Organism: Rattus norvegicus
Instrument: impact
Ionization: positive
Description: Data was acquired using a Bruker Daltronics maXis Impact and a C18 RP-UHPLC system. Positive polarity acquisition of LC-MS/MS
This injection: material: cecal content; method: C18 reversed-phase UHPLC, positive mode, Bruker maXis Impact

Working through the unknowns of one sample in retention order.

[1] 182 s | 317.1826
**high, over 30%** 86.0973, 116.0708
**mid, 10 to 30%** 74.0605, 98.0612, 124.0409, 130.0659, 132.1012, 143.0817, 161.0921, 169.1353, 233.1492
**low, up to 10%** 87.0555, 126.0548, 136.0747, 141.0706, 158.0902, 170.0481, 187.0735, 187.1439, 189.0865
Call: Likely formula C13H24N4O5 ([M+H]+, ion C13H25N4O5+). This scan alone may not settle the call. Estimated probability 0.90.
Assigned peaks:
74.0605 C3H8NO+
86.0973 C5H12N+
87.0555 C3H7N2O+
98.0612 C5H8NO+
116.0708 C5H10NO2+
124.0409 C6H6NO2+
126.0548 C6H8NO2+
130.0659 C9H8N+
132.1012 C6H14NO2+
136.0747 C8H10NO+
141.0706 C11H9+
143.0817 C6H11N2O2+
161.0921 C6H13N2O3+
169.1353 C9H17N2O+
187.1439 C9H19N2O2+
189.0865 C7H13N2O4+
233.1492 C10H21N2O4+ loss of C3H4N2O

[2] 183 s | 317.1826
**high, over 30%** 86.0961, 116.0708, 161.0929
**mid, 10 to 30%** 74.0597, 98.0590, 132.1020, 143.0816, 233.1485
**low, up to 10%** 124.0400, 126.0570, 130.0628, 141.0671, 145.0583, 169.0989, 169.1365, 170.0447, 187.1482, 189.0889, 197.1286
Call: Likely formula C13H24N4O5 ([M+H]+, ion C13H25N4O5+). This scan alone may not settle the call. Estimated probability 0.89.
Assigned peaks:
74.0597 C3H8NO+
86.0961 C5H12N+
98.0590 C5H8NO+
116.0708 C5H10NO2+
124.0400 C6H6NO2+
132.1020 C6H14NO2+
141.0671 C6H9N2O2+
143.0816 C6H11N2O2+
161.0929 C6H13N2O3+
170.0447 C7H8NO4+
197.1286 C10H17N2O2+
233.1485 C10H21N2O4+ loss of C3H4N2O

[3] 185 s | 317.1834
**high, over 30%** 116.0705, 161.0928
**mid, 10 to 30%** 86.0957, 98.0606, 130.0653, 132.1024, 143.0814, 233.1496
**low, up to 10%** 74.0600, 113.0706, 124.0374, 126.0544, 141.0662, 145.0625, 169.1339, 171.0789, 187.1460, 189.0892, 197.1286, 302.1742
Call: Likely formula C13H24N4O5 ([M+H]+, ion C13H25N4O5+). This scan alone may not settle the call. Estimated probability 0.79.
Assigned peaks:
74.0600 C3H8NO+
86.0957 C5H12N+
98.0606 C5H8NO+
113.0706 C5H9N2O+
116.0705 C5H10NO2+
126.0544 C6H8NO2+
130.0653 C9H8N+
132.1024 C6H14NO2+
141.0662 C6H9N2O2+
143.0814 C6H11N2O2+
161.0928 C6H13N2O3+
169.1339 C9H17N2O+
187.1460 C9H19N2O2+
197.1286 C10H17N2O2+
233.1496 C10H21N2O4+ loss of C3H4N2O

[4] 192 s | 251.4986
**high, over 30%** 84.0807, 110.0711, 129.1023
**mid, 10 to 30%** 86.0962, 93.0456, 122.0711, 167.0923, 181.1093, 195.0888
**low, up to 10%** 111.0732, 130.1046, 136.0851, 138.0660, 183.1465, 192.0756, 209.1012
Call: No formula scored well. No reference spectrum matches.

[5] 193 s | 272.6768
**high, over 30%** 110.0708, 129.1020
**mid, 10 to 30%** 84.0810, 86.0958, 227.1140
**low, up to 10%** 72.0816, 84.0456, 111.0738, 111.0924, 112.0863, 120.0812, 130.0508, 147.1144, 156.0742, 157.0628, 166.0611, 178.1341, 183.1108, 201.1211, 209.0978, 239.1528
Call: Low-mass fragments fit 72.0816 C4H10N+. No formula scored well. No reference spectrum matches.

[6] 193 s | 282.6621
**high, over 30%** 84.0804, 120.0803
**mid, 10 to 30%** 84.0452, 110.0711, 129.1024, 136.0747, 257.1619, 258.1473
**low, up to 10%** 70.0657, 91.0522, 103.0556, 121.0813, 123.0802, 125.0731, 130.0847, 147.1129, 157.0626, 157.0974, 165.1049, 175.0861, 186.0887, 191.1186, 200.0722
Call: Low-mass fragments fit 70.0657 C4H8N+. No formula scored well. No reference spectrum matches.

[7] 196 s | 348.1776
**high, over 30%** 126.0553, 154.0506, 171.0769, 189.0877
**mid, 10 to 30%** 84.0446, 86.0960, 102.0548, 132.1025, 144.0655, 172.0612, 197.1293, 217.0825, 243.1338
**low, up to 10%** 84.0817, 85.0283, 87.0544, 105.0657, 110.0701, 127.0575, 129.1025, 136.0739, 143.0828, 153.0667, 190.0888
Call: [M+H]+ of C14H25N3O7; a weak lead is Ser-Glu-Ile, CCC(C)C(NC(=O)C(CCC(=O)O)NC(=O)C(N)CO)C(=O)O or something close to it. Estimated probability 0.51.
Assigned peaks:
84.0446 C4H6NO+
84.0817 C5H10N+
85.0283 C4H5O2+
86.0960 C5H12N+
87.0544 C3H7N2O+
102.0548 C4H8NO2+
105.0657 C3H9N2O2+
110.0701 C5H8N3+
126.0553 C6H8NO2+
129.1025 C6H13N2O+
132.1025 C6H14NO2+
136.0739 C8H10NO+
143.0828 C6H11N2O2+
144.0655 C6H10NO3+
153.0667 C7H9N2O2+
154.0506 C7H8NO3+
171.0769 C7H11N2O3+
172.0612 C7H10NO4+
189.0877 C7H13N2O4+
197.1293 C10H17N2O2+
217.0825 C8H13N2O5+
243.1338 C11H19N2O4+
Chance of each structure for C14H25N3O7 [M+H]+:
Ser-Glu-Leu, CC(C)CC(NC(=O)C(CCC(=O)O)NC(=O)C(N)CO)C(=O)O, p=0.12
Ser-Glu-Ile, CCC(C)C(NC(=O)C(CCC(=O)O)NC(=O)C(N)CO)C(=O)O, p=0.10
other, p=0.78

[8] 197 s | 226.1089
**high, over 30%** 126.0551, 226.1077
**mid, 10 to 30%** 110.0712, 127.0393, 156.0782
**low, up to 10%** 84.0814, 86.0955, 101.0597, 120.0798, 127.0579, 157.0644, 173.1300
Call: Tentative composition C11H16NO4+. Estimated probability 0.65.
Assigned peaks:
84.0814 C5H10N+
86.0955 C5H12N+
101.0597 C5H9O2+
120.0798 C8H10N+
126.0551 C6H8NO2+
127.0393 C6H7O3+ loss of C5H9NO
226.1077 C11H16NO4+ precursor

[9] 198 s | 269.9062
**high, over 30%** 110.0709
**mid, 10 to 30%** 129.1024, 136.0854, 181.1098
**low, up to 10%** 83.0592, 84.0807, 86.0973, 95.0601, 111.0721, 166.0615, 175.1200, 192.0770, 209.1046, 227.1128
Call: No formula scored well. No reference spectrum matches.

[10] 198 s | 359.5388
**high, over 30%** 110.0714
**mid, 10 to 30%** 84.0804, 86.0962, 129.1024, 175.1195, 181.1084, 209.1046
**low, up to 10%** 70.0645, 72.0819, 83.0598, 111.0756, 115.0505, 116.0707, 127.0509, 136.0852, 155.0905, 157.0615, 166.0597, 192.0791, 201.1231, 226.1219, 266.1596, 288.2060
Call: Low-mass fragments fit 116.0707 C5H10NO2+, 86.0962 C5H12N+, 84.0804 C5H10N+, 72.0819 C4H10N+, 70.0645 C4H8N+. Commonly read as 86.0962 (leucine or isoleucine immonium), though other structures fit. No formula scored well. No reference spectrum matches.

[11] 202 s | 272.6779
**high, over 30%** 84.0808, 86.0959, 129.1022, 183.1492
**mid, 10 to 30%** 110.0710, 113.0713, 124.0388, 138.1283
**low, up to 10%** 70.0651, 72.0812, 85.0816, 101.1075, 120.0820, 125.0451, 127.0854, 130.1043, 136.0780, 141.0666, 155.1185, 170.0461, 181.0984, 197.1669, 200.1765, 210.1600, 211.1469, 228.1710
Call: Low-mass fragments fit 72.0812 C4H10N+, 70.0651 C4H8N+. No formula scored well. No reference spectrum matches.

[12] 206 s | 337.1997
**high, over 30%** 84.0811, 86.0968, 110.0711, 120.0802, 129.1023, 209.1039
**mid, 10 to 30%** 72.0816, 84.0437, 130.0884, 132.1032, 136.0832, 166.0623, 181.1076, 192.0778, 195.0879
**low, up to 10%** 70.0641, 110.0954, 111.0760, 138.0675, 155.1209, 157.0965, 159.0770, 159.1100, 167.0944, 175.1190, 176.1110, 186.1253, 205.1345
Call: Low-mass fragments fit 132.1032 C6H14NO2+, 86.0968 C5H12N+, 84.0811 C5H10N+, 72.0816 C4H10N+, 70.0641 C4H8N+. Commonly read as 86.0968 (leucine or isoleucine immonium), 84.0811 (lysine or pipecolate immonium), though other structures fit. No formula scored well. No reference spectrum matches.

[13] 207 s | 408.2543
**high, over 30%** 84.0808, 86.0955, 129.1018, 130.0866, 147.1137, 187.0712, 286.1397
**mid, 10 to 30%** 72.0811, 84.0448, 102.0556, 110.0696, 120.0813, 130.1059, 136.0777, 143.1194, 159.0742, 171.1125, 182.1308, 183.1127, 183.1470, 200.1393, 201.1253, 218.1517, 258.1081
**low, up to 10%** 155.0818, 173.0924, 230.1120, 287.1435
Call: Low-mass fragments fit 143.1194 C7H15N2O+, 102.0556 C4H8NO2+, 86.0955 C5H12N+, 84.0808 C5H10N+, 84.0448 C4H6NO+, 72.0811 C4H10N+. Commonly read as 86.0955 (leucine or isoleucine immonium), 84.0808 (lysine or pipecolate immonium), 84.0448 (glutamate or glutamine fragment), though other structures fit. No formula scored well. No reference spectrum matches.

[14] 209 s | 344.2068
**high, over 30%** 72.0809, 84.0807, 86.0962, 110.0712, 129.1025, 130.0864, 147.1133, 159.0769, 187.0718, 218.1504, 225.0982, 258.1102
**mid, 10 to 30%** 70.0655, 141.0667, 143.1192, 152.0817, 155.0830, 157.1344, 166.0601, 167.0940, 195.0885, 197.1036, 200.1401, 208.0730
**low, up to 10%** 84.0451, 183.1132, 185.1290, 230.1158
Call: Low-mass fragments fit 86.0962 C5H12N+, 84.0807 C5H10N+, 84.0451 C4H6NO+, 72.0809 C4H10N+, 70.0655 C4H8N+. Commonly read as 86.0962 (leucine or isoleucine immonium), 84.0807 (lysine or pipecolate immonium), 70.0655 (proline immonium), though other structures fit. No formula scored well. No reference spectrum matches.

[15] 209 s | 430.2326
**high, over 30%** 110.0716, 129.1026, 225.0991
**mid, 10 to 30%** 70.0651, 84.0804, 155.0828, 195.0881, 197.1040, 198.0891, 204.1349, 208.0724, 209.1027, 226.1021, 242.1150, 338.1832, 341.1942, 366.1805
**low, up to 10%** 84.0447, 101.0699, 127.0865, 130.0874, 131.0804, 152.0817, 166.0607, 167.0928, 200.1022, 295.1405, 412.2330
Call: Tentative composition C18H32N5O7+. Another ion of the same compound would help confirm this. Estimated probability 0.57.
Assigned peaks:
70.0651 C4H8N+
84.0447 C4H6NO+
84.0804 C5H10N+
101.0699 C4H9N2O+
110.0716 C5H8N3+
127.0865 C6H11N2O+
129.1026 C6H13N2O+
130.0874 C6H12NO2+
131.0804 C5H11N2O2+
152.0817 C7H10N3O+
155.0828 C7H11N2O2+
166.0607 C7H8N3O2+
200.1022 C8H14N3O3+
204.1349 C8H18N3O3+
208.0724 C9H10N3O3+
295.1405 C13H19N4O4+
338.1832 C15H24N5O4+ loss of C3H8O3
366.1805 C16H24N5O5+ loss of C2H8O2

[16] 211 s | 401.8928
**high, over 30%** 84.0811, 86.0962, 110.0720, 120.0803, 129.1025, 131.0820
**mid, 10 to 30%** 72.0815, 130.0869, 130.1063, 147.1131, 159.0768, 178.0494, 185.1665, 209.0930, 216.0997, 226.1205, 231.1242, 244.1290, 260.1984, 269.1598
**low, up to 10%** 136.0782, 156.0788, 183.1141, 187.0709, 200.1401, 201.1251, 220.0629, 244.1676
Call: Low-mass fragments fit 86.0962 C5H12N+, 84.0811 C5H10N+, 72.0815 C4H10N+. Commonly read as 86.0962 (leucine or isoleucine immonium), 84.0811 (lysine or pipecolate immonium), though other structures fit. No formula scored well. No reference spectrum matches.

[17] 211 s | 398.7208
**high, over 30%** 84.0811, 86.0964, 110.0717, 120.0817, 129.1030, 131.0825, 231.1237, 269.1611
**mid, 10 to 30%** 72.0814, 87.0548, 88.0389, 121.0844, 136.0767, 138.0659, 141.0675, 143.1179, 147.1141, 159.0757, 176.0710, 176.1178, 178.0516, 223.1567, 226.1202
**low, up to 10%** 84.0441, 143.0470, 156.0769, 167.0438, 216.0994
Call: Low-mass fragments fit 88.0389 C3H6NO2+, 87.0548 C3H7N2O+, 86.0964 C5H12N+, 84.0811 C5H10N+, 72.0814 C4H10N+. Commonly read as 86.0964 (leucine or isoleucine immonium), 84.0811 (lysine or pipecolate immonium), though other structures fit. No formula scored well. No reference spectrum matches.

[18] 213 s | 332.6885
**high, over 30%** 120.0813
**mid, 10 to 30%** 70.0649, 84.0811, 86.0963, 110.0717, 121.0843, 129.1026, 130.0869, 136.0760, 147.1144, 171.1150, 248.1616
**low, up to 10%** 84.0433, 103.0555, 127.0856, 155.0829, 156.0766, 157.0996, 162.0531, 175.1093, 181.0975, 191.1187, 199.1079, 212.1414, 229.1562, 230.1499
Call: Low-mass fragments fit 86.0963 C5H12N+, 84.0811 C5H10N+, 70.0649 C4H8N+. Commonly read as 84.0811 (lysine or pipecolate immonium), though other structures fit. No formula scored well. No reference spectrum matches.

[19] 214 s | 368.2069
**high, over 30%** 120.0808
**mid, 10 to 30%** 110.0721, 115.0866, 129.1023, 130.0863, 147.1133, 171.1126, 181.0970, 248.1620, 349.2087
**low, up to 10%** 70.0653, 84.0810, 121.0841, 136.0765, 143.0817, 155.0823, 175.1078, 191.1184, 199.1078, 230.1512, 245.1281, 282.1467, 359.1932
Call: Low-mass fragments fit 115.0866 C5H11N2O+, 84.0810 C5H10N+, 70.0653 C4H8N+. Formula candidates: C20H26N5O2+ (95% of fragment height). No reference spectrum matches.
